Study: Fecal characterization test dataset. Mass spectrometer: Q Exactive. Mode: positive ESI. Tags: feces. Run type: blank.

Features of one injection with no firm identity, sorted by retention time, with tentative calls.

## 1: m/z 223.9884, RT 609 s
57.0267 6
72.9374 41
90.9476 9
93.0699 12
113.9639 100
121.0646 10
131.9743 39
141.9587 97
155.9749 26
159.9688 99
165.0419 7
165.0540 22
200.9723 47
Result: Reads as inorganic or metal-containing ion.

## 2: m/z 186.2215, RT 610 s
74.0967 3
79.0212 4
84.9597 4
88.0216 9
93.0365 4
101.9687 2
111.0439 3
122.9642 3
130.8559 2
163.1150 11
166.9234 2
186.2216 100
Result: Tentative composition C12H28N+. This spectrum alone may not be enough to confirm it.

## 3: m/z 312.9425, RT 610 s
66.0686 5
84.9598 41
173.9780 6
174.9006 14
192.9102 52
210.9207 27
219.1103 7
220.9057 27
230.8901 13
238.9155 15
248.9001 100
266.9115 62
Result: Reads as inorganic or metal-containing ion.

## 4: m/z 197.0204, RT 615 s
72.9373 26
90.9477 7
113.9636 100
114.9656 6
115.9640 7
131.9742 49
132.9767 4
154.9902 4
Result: Reads as inorganic or metal-containing ion.

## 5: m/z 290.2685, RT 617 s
56.0499 7 C3H6N+
57.0703 5 C4H9+
58.0655 5 C3H8N+
71.0859 2
74.0604 7 C3H8NO+
88.0757 13 C4H10NO+
118.0862 6 C5H12NO2+
122.0812 9 C4H12NO3+
242.2479 44 C15H32NO+
243.2511 4
272.2587 2
290.2686 100 C16H36NO3+ precursor
Result: Tentatively N,N-bis(2-hydroxyethyl)dodecan-1-amine oxide, CCCCCCCCCCCC[N+]([O-])(CCO)CCO or a related isomer (C16H35NO3, [M+H]+). Likely class: Organonitrogen compounds.
Structure candidates for C16H35NO3 [M+H]+, most likely first: N,N-bis(2-hydroxyethyl)dodecan-1-amine oxide, CCCCCCCCCCCC[N+]([O-])(CCO)CCO (0.36) | none of these (0.64)

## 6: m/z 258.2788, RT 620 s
58.0656 28 C3H8N+
240.2672 5
249.2687 6
258.2787 100 C16H36NO+ precursor
Result: C16H36NO+; most likely C16H35NO as [M+H]+. No structure assigned.
Structure candidates for C16H35NO [M+H]+, most likely first: 1-(dimethylamino)tetradecan-3-ol, CCCCCCCCCCCC(O)CCN(C)C (0.15) | none of these (0.85)

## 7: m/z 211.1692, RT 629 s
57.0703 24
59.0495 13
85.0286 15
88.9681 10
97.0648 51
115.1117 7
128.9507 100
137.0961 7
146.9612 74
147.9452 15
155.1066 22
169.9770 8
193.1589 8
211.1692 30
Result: C13H23O2+; most likely C13H22O2 as [M+H]+. No structure assigned. Some main peaks are unassigned, so the spectrum may be mixed.

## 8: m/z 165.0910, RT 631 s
83.0604 6
91.0543 12 C7H7+
107.0605 7
109.1013 9 C8H13+
119.0855 56 C9H11+
124.0870 13
125.0597 13 C7H9O2+
137.0597 100 C8H9O2+
137.0960 37 C9H13O+
138.0632 6
142.9668 40
147.0804 39 C10H11O+
148.0862 9
165.0910 51 C10H13O2+ precursor
Result: C10H13O2+; most likely C10H12O2 as [M+H]+. No structure assigned.
Structure candidates for C10H12O2 [M+H]+, most likely first: Thymoquinone, CC1=CC(=O)C(C(C)C)=CC1=O (0.13) | 3-methyl-6-propan-2-ylcyclohexa-3,5-diene-1,2-dione, CC1=CC=C(C(C)C)C(=O)C1=O (0.09) | 2-methyl-6-propan-2-ylcyclohexa-2,5-diene-1,4-dione, CC1=CC(=O)C=C(C(C)C)C1=O (0.07) | 2-ethylidene-4-propan-2-ylcyclopent-4-ene-1,3-dione, CC=C1C(=O)C=C(C(C)C)C1=O (0.05) | 2,6-dimethyl-2,3-dihydro-1-benzofuran-4-ol, Cc1cc(O)c2c(c1)OC(C)C2 (0.04) | none of these (0.62)

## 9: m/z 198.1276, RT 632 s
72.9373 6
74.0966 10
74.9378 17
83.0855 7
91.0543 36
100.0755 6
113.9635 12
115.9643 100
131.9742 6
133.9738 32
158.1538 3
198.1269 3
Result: The ion is C14H16N+. Some main peaks are unassigned, so the spectrum may be mixed.

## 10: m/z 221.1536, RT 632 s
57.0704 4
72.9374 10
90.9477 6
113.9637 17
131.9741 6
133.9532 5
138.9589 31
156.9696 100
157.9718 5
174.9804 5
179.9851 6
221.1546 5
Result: Tentative composition C14H21O2+. This spectrum alone may not be enough to confirm it. Some main peaks are unassigned, so the spectrum may be mixed.

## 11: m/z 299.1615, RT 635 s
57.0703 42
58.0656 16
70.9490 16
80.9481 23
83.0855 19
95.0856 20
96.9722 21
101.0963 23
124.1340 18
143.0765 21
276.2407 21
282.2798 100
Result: Unassigned.

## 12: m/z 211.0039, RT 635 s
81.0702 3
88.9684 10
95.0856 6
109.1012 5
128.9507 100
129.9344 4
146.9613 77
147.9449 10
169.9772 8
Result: Reads as inorganic or metal-containing ion.

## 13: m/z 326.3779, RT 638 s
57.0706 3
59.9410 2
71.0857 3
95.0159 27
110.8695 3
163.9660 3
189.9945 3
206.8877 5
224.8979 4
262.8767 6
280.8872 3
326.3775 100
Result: Tentative composition C22H48N+.

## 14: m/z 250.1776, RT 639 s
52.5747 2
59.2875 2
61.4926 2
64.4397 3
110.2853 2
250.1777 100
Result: The ion is C13H25NNaO2+. This ion alone may not settle the call.

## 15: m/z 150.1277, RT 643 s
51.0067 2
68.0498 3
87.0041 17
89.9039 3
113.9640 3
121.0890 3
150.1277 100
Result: The ion is C10H16N+.
